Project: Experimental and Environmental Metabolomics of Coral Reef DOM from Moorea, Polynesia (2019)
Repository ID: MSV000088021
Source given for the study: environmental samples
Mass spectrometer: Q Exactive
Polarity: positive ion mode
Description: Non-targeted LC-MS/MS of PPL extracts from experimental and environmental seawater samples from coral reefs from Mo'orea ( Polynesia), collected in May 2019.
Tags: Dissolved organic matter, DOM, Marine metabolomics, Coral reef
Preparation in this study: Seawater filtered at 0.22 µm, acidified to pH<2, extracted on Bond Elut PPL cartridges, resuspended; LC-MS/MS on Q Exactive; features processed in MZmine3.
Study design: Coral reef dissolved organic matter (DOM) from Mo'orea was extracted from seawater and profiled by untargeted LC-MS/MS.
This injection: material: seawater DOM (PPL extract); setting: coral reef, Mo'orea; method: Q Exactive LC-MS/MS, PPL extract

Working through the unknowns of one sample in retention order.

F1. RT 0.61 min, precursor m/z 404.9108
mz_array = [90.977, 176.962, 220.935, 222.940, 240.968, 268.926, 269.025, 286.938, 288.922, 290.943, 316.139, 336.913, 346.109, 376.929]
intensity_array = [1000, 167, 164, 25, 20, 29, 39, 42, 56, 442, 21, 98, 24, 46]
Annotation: Reads as inorganic or metal-containing ion.

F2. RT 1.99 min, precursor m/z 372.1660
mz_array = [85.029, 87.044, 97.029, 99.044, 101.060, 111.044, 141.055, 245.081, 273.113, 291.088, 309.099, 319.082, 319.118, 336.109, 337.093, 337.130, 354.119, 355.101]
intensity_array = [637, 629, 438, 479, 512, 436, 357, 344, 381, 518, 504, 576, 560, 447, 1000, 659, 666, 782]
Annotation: C17H26NO8+; most likely C17H22O8 as [M+NH4]+. No structure assigned.
Fragment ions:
337.130 C17H21O7+ (H2O + NH3 lost)
319.118 C17H19O6+ (2 H2O + NH3 lost)
291.088 C15H15O6+ (C2H11NO2 lost)
273.113 C16H17O4+ (CH9NO4 lost)
245.081 C14H13O4+ (C3H13NO4 lost)
141.055 C7H9O3+
111.044 C6H7O2+
101.060 C5H9O2+
99.044 C5H7O2+
97.029 C5H5O2+
87.044 C4H7O2+
85.029 C4H5O2+

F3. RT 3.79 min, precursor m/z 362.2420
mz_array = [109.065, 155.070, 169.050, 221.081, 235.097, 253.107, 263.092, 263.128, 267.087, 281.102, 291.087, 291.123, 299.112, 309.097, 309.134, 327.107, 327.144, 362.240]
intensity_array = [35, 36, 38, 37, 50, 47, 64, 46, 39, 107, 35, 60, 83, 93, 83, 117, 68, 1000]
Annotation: Ion formula C18H33N3NaO3+; adduct and structure open. Another ion of the same compound would help confirm this.

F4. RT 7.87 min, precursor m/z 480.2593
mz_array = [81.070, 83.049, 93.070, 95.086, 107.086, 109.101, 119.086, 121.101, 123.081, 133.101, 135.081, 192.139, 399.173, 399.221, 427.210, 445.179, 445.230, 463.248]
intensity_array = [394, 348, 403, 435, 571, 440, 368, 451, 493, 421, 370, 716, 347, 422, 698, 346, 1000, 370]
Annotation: Ion formula C25H38NO8+; adduct and structure open.
Fragment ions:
192.139 C12H18NO+
135.081 C9H11O+
133.101 C10H13+
123.081 C8H11O+
121.101 C9H13+
119.086 C9H11+
109.101 C8H13+
107.086 C8H11+
95.086 C7H11+
93.070 C7H9+
83.049 C5H7O+
81.070 C6H9+

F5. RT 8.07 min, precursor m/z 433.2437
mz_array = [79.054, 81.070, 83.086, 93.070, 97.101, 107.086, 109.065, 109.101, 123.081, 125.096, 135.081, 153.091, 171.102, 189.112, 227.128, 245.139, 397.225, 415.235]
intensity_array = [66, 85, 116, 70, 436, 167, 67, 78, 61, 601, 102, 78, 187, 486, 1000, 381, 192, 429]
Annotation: Reads as magnesium adduct ion (MgC18H39N3O5S+).

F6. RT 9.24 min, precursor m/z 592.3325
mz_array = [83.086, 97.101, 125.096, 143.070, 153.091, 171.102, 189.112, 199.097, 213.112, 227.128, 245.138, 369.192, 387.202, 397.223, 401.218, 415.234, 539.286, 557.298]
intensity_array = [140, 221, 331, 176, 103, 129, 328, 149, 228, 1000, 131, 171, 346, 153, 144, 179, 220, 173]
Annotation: Tentative composition C28H50NO12+.
Fragment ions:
557.298 C28H45O11+ (H2O + NH3 lost)
539.286 C28H43O10+ (2 H2O + NH3 lost)
415.234 C21H35O8+ (C7H15NO4 lost)
401.218 C20H33O8+ (C8H17NO4 lost)
397.223 C21H33O7+ (C7H17NO5 lost)
387.202 C19H31O8+
369.192 C19H29O7+
245.138 C12H21O5+
227.128 C12H19O4+
213.112 C11H17O4+
199.097 C10H15O4+
189.112 C9H17O4+
171.102 C9H15O3+
153.091 C9H13O2+
143.070 C7H11O3+
125.096 C8H13O+
97.101 C7H13+
83.086 C6H11+

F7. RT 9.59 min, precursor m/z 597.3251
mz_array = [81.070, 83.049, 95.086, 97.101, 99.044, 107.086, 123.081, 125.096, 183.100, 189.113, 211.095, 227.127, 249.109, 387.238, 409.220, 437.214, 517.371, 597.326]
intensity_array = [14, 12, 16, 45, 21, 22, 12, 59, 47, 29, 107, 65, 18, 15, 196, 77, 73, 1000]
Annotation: Tentative composition C29H50NaO11+.
Fragment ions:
597.326 precursor
437.214 C21H34NaO8+ (C8H16O3 lost)
409.220 C20H34NaO7+ (C9H16O4 lost)
387.238 C20H35O7+
249.109 C12H18NaO4+
227.127 C12H19O4+
211.095 C9H16NaO4+
189.113 C9H17O4+
183.100 C8H16NaO3+
125.096 C8H13O+
123.081 C8H11O+
107.086 C8H11+
99.044 C5H7O2+
97.101 C7H13+
95.086 C7H11+
83.049 C5H7O+
81.070 C6H9+

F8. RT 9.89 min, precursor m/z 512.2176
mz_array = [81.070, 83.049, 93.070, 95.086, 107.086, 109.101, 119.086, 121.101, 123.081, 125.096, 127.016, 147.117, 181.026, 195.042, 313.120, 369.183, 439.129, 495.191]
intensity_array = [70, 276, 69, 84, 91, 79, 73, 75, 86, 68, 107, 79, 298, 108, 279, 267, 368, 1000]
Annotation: Formula candidates: C21H40NO9P2+ 0.81; C26H34F3NO4P+ 0.13. If C21H40NO9P2+: fragment formulas: 495.191 C21H37O9P2+, 439.129 C17H29O9P2+, 369.183 C19H30O5P+, 313.120 C15H22O5P+, 195.042 C6H12O5P+, 181.026 C5H10O5P+, 147.117 C11H15+, 127.016 C2H8O4P+, 125.096 C8H13O+, 123.081 C8H11O+, 121.101 C9H13+, 119.086 C9H11+, 109.101 C8H13+, 107.086 C8H11+, 95.086 C7H11+, 93.070 C7H9+, 83.049 C5H7O+, 81.070 C6H9+. Losses from the precursor: NH3 to 495.191.

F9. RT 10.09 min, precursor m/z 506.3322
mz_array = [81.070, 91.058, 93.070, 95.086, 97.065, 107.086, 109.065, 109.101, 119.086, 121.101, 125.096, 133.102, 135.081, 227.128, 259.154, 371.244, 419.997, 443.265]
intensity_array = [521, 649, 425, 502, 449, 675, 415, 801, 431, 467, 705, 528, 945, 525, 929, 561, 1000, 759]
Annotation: Tentative composition C25H48NO9+.
Fragment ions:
443.265 C23H39O8+ (C2H9NO lost)
371.244 C20H35O6+ (C5H13NO3 lost)
259.154 C13H23O5+
227.128 C12H19O4+
135.081 C9H11O+
133.102 C10H13+
125.096 C8H13O+
121.101 C9H13+
119.086 C9H11+
109.101 C8H13+
109.065 C7H9O+
107.086 C8H11+
97.065 C6H9O+
95.086 C7H11+
93.070 C7H9+
81.070 C6H9+

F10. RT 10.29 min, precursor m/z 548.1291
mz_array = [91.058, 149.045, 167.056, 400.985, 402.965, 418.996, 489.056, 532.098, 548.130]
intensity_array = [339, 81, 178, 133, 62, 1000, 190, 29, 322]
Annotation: Losses from the precursor: C3H9N to 489.056. Fragments with one fitting formula: 149.045 C5H9O5+.

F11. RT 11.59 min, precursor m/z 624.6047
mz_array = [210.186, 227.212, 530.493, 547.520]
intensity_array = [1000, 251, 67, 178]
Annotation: Formula candidates: C38H78N3O3+ 0.53. If right, neutral C38H77N3O3, [M+H]+. If C38H78N3O3+: fragment formulas: 547.520 C35H67N2O2+, 227.212 C13H27N2O+, 210.186 C13H24NO+.

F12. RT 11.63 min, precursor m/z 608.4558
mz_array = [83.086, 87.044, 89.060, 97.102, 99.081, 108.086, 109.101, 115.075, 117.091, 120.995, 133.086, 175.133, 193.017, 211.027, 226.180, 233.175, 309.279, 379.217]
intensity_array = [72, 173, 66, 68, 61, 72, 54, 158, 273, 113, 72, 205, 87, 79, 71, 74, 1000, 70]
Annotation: Formula candidates: C32H66NO7S+ 0.82. If C32H66NO7S+: main product ions: 379.217 C18H35O6S+, 309.279 C20H37O2+, 233.175 C12H25O4+, 226.180 C13H24NO2+, 193.017 C6H9O5S+, 175.133 C9H19O3+, 120.995 C3H5O3S+, 117.091 C6H13O2+, 115.075 C6H11O2+, 109.101 C8H13+, 99.081 C6H11O+, 97.102 C7H13+, 87.044 C4H7O2+, 83.086 C6H11+.

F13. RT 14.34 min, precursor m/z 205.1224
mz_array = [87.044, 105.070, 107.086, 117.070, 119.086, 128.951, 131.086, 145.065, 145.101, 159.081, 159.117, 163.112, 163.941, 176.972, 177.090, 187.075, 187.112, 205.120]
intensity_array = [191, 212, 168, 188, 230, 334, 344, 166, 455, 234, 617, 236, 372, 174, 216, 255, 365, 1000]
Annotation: Losses from the precursor: H2O to 187.112, C2H2O to 163.112, CH2O2 to 159.117, C2H4O2 to 145.101. Fragments with one fitting formula: 163.112 C11H15O+, 159.117 C12H15+, 145.101 C11H13+, 131.086 C10H11+, 119.086 C9H11+, 117.070 C9H9+, 107.086 C8H11+, 105.070 C8H9+, 87.044 C4H7O2+.
